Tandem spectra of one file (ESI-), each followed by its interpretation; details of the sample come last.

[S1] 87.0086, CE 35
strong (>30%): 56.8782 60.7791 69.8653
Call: Ion formula C3H3O3-; adduct and structure open. Possibly formed in the source. Some main peaks are unassigned, so the spectrum may be mixed. Eluted at 13.2 min.

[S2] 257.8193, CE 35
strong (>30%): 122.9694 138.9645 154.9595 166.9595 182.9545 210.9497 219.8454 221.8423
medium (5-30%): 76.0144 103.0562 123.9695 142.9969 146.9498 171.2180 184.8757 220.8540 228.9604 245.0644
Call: Reads as inorganic or metal-containing ion. Estimated probability 0.80. Eluted at 13.3 min.

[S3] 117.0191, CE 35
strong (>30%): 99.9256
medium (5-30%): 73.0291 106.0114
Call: Tentative composition C4H5O4-. A better scan would help confirm this. Some main peaks are unassigned, so the spectrum may be mixed. The spectrum may be mixed. Eluted at 13.2 min.

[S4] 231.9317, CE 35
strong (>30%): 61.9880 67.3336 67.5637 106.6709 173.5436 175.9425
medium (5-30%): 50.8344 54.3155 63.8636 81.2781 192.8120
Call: Reads as inorganic or metal-containing ion. A better scan would help confirm this. Estimated probability 0.78. Eluted at 13.2 min.

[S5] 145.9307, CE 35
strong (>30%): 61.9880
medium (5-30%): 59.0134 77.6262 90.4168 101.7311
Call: Reads as inorganic or metal-containing ion. A better scan would help confirm this. Estimated probability 0.78. Eluted at 13.2 min.

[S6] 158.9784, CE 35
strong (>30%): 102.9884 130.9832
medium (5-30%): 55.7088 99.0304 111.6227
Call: Likely magnesium adduct ion: MgC3H3O6-. A better scan would help confirm this. Estimated probability 0.84. Eluted at 13.1 min.

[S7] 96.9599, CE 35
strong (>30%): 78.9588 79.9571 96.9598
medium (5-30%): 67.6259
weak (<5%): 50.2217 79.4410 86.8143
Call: Reads as inorganic or metal-containing ion. A better scan would help confirm this. Estimated probability 0.78. Eluted at 13.2 min.

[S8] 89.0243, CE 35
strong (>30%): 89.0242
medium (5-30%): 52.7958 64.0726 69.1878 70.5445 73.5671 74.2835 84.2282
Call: Ion formula C3H5O3-; adduct and structure open. A better scan would help confirm this. Some main peaks are unassigned, so the spectrum may be mixed. Eluted at 13.2 min.

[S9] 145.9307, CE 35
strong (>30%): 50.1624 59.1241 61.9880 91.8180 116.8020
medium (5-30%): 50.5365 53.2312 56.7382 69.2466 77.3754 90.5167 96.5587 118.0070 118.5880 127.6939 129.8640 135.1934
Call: Reads as inorganic or metal-containing ion. A better scan would help confirm this. Estimated probability 0.78. Eluted at 13.3 min.

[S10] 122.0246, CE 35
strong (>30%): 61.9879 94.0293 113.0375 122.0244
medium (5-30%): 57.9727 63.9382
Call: Mass differences fit CO to 94.0293. Ion formula C6H4NO2-; adduct and structure open. A better scan would help confirm this. Some main peaks are unassigned, so the spectrum may be mixed. Eluted at 13.2 min.

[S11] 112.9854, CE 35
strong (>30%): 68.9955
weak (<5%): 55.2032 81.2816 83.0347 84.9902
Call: Mass differences fit CO2 to 68.9955. Tentatively Trifluoroacetic acid, O=C(O)C(F)(F)F (C2HF3O2, [M-H]-). Estimated probability 0.51. Eluted at 13.3 min.
Structure candidates for C2HF3O2 [M-H]-, most likely first: Trifluoroacetic acid, O=C(O)C(F)(F)F (0.51) | not listed (0.49)

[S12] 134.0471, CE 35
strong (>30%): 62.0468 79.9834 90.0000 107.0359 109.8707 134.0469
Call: Mass differences fit HCN to 107.0359. Tentative composition C5H4N5-. Eluted at 13.2 min.

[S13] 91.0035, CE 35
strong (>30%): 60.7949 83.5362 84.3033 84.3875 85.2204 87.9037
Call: Reads as inorganic or metal-containing ion. A better scan would help confirm this. Estimated probability 0.78. Eluted at 13.2 min.

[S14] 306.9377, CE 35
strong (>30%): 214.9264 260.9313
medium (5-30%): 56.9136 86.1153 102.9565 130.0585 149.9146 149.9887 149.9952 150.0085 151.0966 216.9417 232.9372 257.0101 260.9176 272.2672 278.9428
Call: Reads as inorganic or metal-containing ion. Estimated probability 0.80. Eluted at 13.2 min.

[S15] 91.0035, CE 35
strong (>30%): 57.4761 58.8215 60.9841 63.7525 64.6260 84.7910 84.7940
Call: Reads as inorganic or metal-containing ion. A better scan would help confirm this. Estimated probability 0.78. Eluted at 13.3 min.

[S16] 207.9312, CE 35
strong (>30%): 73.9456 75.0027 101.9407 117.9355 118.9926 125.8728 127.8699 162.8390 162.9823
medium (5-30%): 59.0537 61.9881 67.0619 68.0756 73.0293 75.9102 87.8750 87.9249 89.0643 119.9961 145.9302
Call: Reads as inorganic or metal-containing ion. Estimated probability 0.80. Eluted at 13.2 min.

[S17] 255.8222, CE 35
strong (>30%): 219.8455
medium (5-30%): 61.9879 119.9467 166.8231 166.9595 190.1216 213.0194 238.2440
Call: Reads as inorganic or metal-containing ion. A better scan would help confirm this. Estimated probability 0.78. Eluted at 13.2 min.

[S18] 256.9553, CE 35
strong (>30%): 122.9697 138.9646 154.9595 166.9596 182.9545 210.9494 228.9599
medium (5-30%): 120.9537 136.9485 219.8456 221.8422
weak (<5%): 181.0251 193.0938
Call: Reads as inorganic or metal-containing ion. Estimated probability 0.80. Eluted at 13.2 min.

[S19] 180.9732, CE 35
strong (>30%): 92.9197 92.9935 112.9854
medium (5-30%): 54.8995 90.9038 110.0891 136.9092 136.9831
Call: Mass differences fit CO2 to 136.9831. Tentative composition C3HF3NaO4-. This ion alone may not settle the call. Some main peaks are unassigned, so the spectrum may be mixed. Eluted at 13.3 min.

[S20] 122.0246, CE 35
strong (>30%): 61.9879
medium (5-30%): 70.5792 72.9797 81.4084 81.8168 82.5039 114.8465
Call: Ion formula C6H4NO2-; adduct and structure open. A better scan would help confirm this. Some main peaks are unassigned, so the spectrum may be mixed. Eluted at 13.3 min.

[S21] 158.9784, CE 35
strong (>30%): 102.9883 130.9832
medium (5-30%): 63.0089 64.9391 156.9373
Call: Likely magnesium adduct ion: MgC3H3O6-. A better scan would help confirm this. Estimated probability 0.84. Eluted at 13.3 min.

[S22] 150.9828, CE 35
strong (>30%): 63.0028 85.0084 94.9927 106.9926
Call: Mass differences fit CO2 to 106.9926. Tentative composition C2H3N2O4S-. Estimated probability 0.64. Eluted at 13.3 min.

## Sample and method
Source: Vibrio cholerae
MS platform: Thermo Fusion Orbitrap
Method: rp neg
Strain: N16961 background
Material: bacterial cells
This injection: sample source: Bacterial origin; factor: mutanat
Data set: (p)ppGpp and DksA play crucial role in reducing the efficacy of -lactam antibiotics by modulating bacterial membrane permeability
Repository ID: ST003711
